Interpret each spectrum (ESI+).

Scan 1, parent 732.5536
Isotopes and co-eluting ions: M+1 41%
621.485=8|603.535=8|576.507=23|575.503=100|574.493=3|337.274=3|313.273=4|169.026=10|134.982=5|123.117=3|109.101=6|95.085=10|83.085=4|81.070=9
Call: Best ion formula, uncertain: C40H79NO8P+. Retention 5.9 min. Energy setting: 30.
Annotated peaks: 621.485: C34H70O7P+ (loss of C6H9NO); 603.535: C39H71O4+ (loss of CH8NO4P); 575.503: C37H67O4+ (loss of C3H12NO4P); 313.273: C19H37O3+; 169.026: C4H10O5P+; 109.101: C8H13+; 95.085: C7H11+; 83.085: C6H11+; 81.070: C6H9+

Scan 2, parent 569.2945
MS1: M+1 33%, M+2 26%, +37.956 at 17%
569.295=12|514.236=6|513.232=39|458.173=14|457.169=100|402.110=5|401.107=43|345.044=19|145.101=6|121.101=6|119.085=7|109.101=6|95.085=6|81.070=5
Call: Losses from the precursor: C4H8 to 513.232. Small ions: 145.101 C11H13+, 121.101 C9H13+, 119.085 C9H11+, 109.101 C8H13+, 95.085 C7H11+, 81.070 C6H9+. Tentative formulas, best first: C29H45O11+ (87% of fragment height). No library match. Retention 5.7 min. Energy setting: 30.

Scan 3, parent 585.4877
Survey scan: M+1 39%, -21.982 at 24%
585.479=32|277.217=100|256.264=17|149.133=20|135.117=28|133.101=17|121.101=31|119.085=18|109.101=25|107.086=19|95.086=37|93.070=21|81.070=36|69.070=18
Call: Best ion formula, uncertain: C38H65O4+. Retention 5.7 min. Energy setting: 30.
Annotated peaks: 277.217: C18H29O2+; 149.133: C11H17+; 135.117: C10H15+; 133.101: C10H13+; 121.101: C9H13+; 119.085: C9H11+; 109.101: C8H13+; 107.086: C8H11+; 95.086: C7H11+; 93.070: C7H9+; 81.070: C6H9+; 69.070: C5H9+

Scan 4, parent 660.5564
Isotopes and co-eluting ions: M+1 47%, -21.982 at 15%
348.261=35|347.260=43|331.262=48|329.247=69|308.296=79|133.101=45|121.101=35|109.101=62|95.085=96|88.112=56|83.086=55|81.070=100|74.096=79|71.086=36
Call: Tentative formulas, best first: C41H74NO5+ (77% of fragment height). Assuming C41H74NO5+: peaks explained: 331.262 C22H35O2+, 329.247 C22H33O2+, 133.101 C10H13+, 121.101 C9H13+, 109.101 C8H13+, 95.085 C7H11+, 83.086 C6H11+, 81.070 C6H9+, 71.086 C5H11+. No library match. Retention 5.8 min. Energy setting: 30.

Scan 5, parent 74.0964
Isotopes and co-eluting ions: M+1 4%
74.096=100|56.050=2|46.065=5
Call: The ion is C4H12N+. Retention 5.9 min. Energy setting: 30.
Annotated peaks: 74.096: C4H12N+ precursor; 46.065: C2H8N+ (loss of C2H4)

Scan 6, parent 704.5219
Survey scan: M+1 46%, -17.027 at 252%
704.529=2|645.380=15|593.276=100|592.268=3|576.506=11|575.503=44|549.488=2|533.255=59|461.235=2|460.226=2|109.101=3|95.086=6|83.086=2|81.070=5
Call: Best ion formula, uncertain: C38H75NO8P+. Much of the strong signal is not assigned to this ion. Retention 5.9 min. Energy setting: 30.

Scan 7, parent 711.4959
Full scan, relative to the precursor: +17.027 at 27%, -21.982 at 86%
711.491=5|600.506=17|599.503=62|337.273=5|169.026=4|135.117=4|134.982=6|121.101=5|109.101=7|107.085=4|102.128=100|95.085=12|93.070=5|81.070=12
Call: The ion is C40H72O8P+. Retention 5.8 min. Energy setting: 30.

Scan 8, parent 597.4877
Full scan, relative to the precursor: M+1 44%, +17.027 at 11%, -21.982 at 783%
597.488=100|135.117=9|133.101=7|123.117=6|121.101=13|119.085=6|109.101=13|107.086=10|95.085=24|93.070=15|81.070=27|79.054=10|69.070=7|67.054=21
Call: Best ion formula, uncertain: C39H65O4+. Retention 5.8 min. Energy setting: 30.
Annotated peaks: 597.488: C39H65O4+ precursor; 135.117: C10H15+; 133.101: C10H13+; 123.117: C9H15+; 121.101: C9H13+; 119.085: C9H11+; 109.101: C8H13+; 107.086: C8H11+; 95.085: C7H11+; 93.070: C7H9+; 81.070: C6H9+; 79.054: C6H7+; 69.070: C5H9+; 67.054: C5H7+

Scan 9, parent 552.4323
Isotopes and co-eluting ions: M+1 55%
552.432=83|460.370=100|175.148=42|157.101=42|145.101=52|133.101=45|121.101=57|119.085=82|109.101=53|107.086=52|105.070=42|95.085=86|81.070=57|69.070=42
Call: Small ions: 157.101 C12H13+, 145.101 C11H13+, 133.101 C10H13+, 121.101 C9H13+, 119.085 C9H11+, 109.101 C8H13+, 107.086 C8H11+, 105.070 C8H9+, 95.085 C7H11+, 81.070 C6H9+, 69.070 C5H9+. Formula: undetermined. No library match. Retention 5.8 min. Energy setting: 30.

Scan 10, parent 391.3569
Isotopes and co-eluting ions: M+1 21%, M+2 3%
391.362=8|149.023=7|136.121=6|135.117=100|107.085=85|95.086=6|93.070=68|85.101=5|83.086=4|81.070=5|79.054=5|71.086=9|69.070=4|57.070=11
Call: Best ion formula, uncertain: C26H47O2+. Retention 5.8 min. Energy setting: 30.
Annotated peaks: 135.117: C10H15+; 107.085: C8H11+; 95.086: C7H11+; 93.070: C7H9+; 85.101: C6H13+; 83.086: C6H11+; 81.070: C6H9+; 79.054: C6H7+; 71.086: C5H11+; 69.070: C5H9+; 57.070: C4H9+

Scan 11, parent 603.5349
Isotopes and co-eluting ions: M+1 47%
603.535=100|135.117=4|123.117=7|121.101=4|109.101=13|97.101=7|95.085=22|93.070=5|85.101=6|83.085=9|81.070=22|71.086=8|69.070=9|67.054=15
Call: Best ion formula, uncertain: C39H71O4+. Retention 5.8 min. Energy setting: 30.
Annotated peaks: 603.535: C39H71O4+ precursor; 135.117: C10H15+; 123.117: C9H15+; 121.101: C9H13+; 109.101: C8H13+; 97.101: C7H13+; 95.085: C7H11+; 93.070: C7H9+; 85.101: C6H13+; 83.085: C6H11+; 81.070: C6H9+; 71.086: C5H11+; 69.070: C5H9+; 67.054: C5H7+

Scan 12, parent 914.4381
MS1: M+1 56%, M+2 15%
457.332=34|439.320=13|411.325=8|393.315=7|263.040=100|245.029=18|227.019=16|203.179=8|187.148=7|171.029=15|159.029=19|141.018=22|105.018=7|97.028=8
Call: Likely formula C44H64O19 ([M+NH4]+, ion C44H68NO19+). Another ion of the same compound would help confirm this. Retention 5.9 min. Energy setting: 30.
Annotated peaks: 457.332: C29H45O4+; 439.320: C29H43O3+; 411.325: C28H43O2+; 393.315: C28H41O+; 263.040: C9H11O9+; 245.029: C9H9O8+; 227.019: C9H7O7+; 203.179: C15H23+; 187.148: C14H19+; 171.029: C7H7O5+; 159.029: C6H7O5+; 141.018: C6H5O4+; 105.018: C3H5O4+; 97.028: C5H5O2+

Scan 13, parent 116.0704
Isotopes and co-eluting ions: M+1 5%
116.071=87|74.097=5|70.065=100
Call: Likely formula C5H9NO2 ([M+H]+, ion C5H10NO2+). Retention 5.9 min. Energy setting: 30.
Annotated peaks: 116.071: C5H10NO2+ precursor; 70.065: C4H8N+ (loss of CH2O2)
Structure candidates for C5H9NO2 [M+H]+, most likely first: Proline, O=C(O)C1CCCN1, p=34%; Allylglycine, C=CCC(N)C(=O)O, p=3%; something else, p=63%

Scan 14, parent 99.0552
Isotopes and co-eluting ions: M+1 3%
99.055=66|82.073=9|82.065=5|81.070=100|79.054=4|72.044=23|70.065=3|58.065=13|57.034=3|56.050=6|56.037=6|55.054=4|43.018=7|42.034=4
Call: Best ion formula, uncertain: C4H7N2O+. The call may need more than this one scan. Retention 5.9 min. Energy setting: 30.

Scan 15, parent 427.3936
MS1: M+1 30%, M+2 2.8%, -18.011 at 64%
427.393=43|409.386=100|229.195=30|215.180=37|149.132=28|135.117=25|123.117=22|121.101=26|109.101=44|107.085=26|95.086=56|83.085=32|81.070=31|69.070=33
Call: Small ions: 149.132 C11H17+, 135.117 C10H15+, 123.117 C9H15+, 121.101 C9H13+, 109.101 C8H13+, 107.085 C8H11+, 95.086 C7H11+, 83.085 C6H11+, 81.070 C6H9+, 69.070 C5H9+. Formula: undetermined. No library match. Retention 5.8 min. Energy setting: 30.

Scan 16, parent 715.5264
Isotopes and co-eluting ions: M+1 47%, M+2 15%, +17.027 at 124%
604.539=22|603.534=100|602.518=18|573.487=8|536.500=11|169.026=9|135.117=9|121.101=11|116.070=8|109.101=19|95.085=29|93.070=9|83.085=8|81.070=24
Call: Likely formula C40H75O8P ([M+H]+, ion C40H76O8P+). Likely class: Glycerophospholipids. Retention 5.7 min. Energy setting: 30.
Annotated peaks: 603.534: C39H71O4+ (loss of CH5O4P); 573.487: C37H65O4+ (loss of C3H11O4P); 169.026: C4H10O5P+; 135.117: C10H15+; 121.101: C9H13+; 109.101: C8H13+; 95.085: C7H11+; 93.070: C7H9+; 83.085: C6H11+; 81.070: C6H9+
Structure candidates for C40H75O8P [M+H]+, most likely first: CCCCCC=CCC=CCCCCCCCC(=O)OC(COC(=O)CCCCCCCCCCCCCCCCC)COP(=O)(O)OC, p=30%; CCCCC=CCCCCCCCC(=O)OCC(COP(=O)(O)OC)OC(=O)CCCCCCCCCCCC=CCCCCCCCC, p=3%; something else, p=67%

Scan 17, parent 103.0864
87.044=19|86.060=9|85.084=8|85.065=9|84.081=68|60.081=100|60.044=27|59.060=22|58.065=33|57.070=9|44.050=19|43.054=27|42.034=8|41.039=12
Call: Likely formula C4H10N2O ([M+H]+, ion C4H11N2O+). The spectrum may be mixed. Retention 5.9 min. Energy setting: 30.
Annotated peaks: 86.060: C4H8NO+ (loss of NH3); 60.081: C3H10N+ (loss of HNCO); 60.044: C2H6NO+ (loss of C2H5N); 59.060: C2H7N2+ (loss of C2H4O); 58.065: C3H8N+ (loss of CH3NO); 44.050: C2H6N+ (loss of C2H5NO); 43.054: C3H7+ (loss of CH4N2O); 42.034: C2H4N+ (loss of C2H7NO); 41.039: C3H5+ (loss of CH6N2O)

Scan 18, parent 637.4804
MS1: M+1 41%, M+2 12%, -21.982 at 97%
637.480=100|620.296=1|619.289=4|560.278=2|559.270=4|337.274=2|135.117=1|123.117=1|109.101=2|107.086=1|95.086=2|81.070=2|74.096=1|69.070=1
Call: The ion is C39H66NaO5+. Likely class: Glycerolipids. Another ion of the same compound would help confirm this. Retention 5.9 min. Energy setting: 30.
Annotated peaks: 637.480: C39H66NaO5+ precursor; 337.274: C21H37O3+; 135.117: C10H15+; 123.117: C9H15+; 109.101: C8H13+; 107.086: C8H11+; 95.086: C7H11+; 81.070: C6H9+; 69.070: C5H9+

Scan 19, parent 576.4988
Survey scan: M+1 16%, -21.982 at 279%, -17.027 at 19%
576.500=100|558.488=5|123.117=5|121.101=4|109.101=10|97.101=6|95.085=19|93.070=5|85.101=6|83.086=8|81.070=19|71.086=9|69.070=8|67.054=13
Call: A weak lead: Cer 36:3;O4, C36H67NO5, [M+H-H2O]+. Retention 5.9 min. Energy setting: 30.
Annotated peaks: 576.500: C36H66NO4+ precursor; 558.488: C36H64NO3+ (loss of H2O); 123.117: C9H15+; 121.101: C9H13+; 109.101: C8H13+; 97.101: C7H13+; 95.085: C7H11+; 93.070: C7H9+; 85.101: C6H13+; 83.086: C6H11+; 81.070: C6H9+; 71.086: C5H11+; 69.070: C5H9+; 67.054: C5H7+

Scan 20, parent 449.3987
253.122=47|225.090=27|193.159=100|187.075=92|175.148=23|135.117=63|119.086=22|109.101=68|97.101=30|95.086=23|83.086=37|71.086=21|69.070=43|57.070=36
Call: Likely formula C29H52O3 ([M+H]+, ion C29H53O3+). The spectrum may be mixed. Retention 5.8 min. Energy setting: 30.
Annotated peaks: 193.159: C13H21O+; 175.148: C13H19+; 135.117: C10H15+; 119.086: C9H11+; 109.101: C8H13+; 97.101: C7H13+; 95.086: C7H11+; 83.086: C6H11+; 71.086: C5H11+; 69.070: C5H9+; 57.070: C4H9+

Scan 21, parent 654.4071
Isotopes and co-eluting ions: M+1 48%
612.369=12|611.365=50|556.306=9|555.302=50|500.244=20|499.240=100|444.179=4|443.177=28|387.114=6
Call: Formula: undetermined. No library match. Retention 5.8 min. Energy setting: 30.

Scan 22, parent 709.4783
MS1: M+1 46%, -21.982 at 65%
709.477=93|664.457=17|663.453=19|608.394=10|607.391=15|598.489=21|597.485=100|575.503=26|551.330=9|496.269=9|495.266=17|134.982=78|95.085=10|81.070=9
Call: Likely formula C38H71O8P ([M+Na]+, ion C38H71NaO8P+). Retention 5.9 min. Energy setting: 30.
Annotated peaks: 709.477: C38H71NaO8P+ precursor; 134.982: CH5NaO4P+; 95.085: C7H11+; 81.070: C6H9+
Structure candidates for C38H71O8P [M+Na]+, most likely first: CCCCCC=CCC=CCCCCCCCC(=O)OC(COC(=O)CCCCCCCCCCCCCCC)COP(=O)(O)OC, p=13%; CCCCCC=CCC=CCCCCCCCCCC(=O)OC(COC(=O)CCCCCCCCCCCCC)COP(=O)(O)OC, p=6%; CCCCCCC=CCC=CCCCCCCCC(=O)OC(COC(=O)CCCCCCCCCCCCCC)COP(=O)(O)OC, p=4%; CCCCC=CCC=CCCCCCCCC(=O)OC(COC(=O)CCCCCCCCCCCCCCCC)COP(=O)(O)OC, p=3%; something else, p=74%

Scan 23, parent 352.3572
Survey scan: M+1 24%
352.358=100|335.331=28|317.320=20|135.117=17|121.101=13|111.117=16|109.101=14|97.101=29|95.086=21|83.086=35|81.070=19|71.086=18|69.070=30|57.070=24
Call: Likely formula C23H45NO ([M+H]+, ion C23H46NO+). Retention 5.8 min. Energy setting: 30.
Annotated peaks: 352.358: C23H46NO+ precursor; 335.331: C23H43O+ (loss of NH3); 317.320: C23H41+ (loss of H2O + NH3); 135.117: C10H15+; 121.101: C9H13+; 111.117: C8H15+; 109.101: C8H13+; 97.101: C7H13+; 95.086: C7H11+; 83.086: C6H11+; 81.070: C6H9+; 71.086: C5H11+; 69.070: C5H9+; 57.070: C4H9+

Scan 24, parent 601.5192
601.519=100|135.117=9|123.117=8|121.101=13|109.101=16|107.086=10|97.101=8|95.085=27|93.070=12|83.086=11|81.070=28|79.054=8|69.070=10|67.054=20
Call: Likely formula C39H70O5 ([M+H-H2O]+, ion C39H69O4+). Likely class: Glycerolipids. The spectrum may be mixed. Retention 5.7 min. Energy setting: 30.
Annotated peaks: 601.519: C39H69O4+ precursor; 135.117: C10H15+; 123.117: C9H15+; 121.101: C9H13+; 109.101: C8H13+; 107.086: C8H11+; 97.101: C7H13+; 95.085: C7H11+; 93.070: C7H9+; 83.086: C6H11+; 81.070: C6H9+; 79.054: C6H7+; 69.070: C5H9+; 67.054: C5H7+

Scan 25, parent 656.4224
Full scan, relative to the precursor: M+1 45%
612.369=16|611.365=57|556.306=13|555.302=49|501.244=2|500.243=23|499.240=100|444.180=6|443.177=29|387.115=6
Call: Losses from the precursor: C2H7N to 611.365. Tentative formulas, best first: C31H62NO13+ (68% of fragment height). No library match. Retention 5.7 min. Energy setting: 30.

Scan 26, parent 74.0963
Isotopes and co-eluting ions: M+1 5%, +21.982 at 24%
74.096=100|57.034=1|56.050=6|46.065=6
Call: The ion is C4H12N+. Retention 5.8 min. Energy setting: 30.

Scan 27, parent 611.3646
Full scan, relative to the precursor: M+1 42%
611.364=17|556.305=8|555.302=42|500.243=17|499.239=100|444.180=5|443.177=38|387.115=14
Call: Best ion formula, uncertain: C40H52O3P+. Retention 5.7 min. Energy setting: 30.
Annotated peaks: 611.364: C40H52O3P+ precursor; 555.302: C36H44O3P+ (loss of C4H8); 499.239: C32H36O3P+ (loss of C8H16); 443.177: C28H28O3P+ (loss of C12H24); 387.115: C24H20O3P+
Structure candidates for C40H51O3P [M+H]+, most likely first: CC(C)(C)c1ccc(OP(Oc2ccc(-c3ccccc3)cc2)Oc2ccc(C(C)(C)C)cc2C(C)(C)C)c(C(C)(C)C)c1 (in silico), p=10%; something else, p=90%

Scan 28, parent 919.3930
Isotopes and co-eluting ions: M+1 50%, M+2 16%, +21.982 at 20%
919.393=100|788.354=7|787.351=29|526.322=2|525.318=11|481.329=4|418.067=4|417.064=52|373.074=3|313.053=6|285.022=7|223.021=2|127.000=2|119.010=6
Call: Likely formula C44H64O19 ([M+Na]+, ion C44H64NaO19+). Retention 5.9 min. Energy setting: 30.
Annotated peaks: 919.393: C44H64NaO19+ precursor; 787.351: C39H56NaO15+ (loss of C5H8O4); 525.318: C30H46NaO6+; 481.329: C29H46NaO4+; 417.064: C14H18NaO13+; 373.074: C13H18NaO11+; 313.053: C11H14NaO9+; 285.022: C9H10NaO9+; 223.021: C8H8NaO6+; 127.000: C3H4NaO4+; 119.010: C5H4NaO2+

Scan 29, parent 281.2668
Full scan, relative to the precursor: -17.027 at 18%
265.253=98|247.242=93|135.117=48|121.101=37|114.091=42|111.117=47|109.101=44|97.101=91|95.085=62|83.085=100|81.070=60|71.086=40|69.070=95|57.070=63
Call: A weak lead: FA 18:2 amide, C18H33NO, [M+H]+. What was isolated is the M+1 isotope of that ion. Retention 5.9 min. Energy setting: 30.

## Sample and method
Organism: Medicago sativa (alfalfa silage)
MS platform: Thermo Orbitrap Exploris 120
Study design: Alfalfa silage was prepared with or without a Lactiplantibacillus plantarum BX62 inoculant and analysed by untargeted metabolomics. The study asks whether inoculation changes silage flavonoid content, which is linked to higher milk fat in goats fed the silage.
Method: positive mode
Treatment: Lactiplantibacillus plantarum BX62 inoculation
Material: alfalfa silage
Sample: sample source: BX62 Silage; chromatography: Reversed phase; Phenomenex Kinetex HILIC (50 x 2.1 mm, 2.6 μm)
Data set: Silage-derived flavonoids reprogram rumen microbiota to improve milk fat synthesis via rumen-mammary gland axis
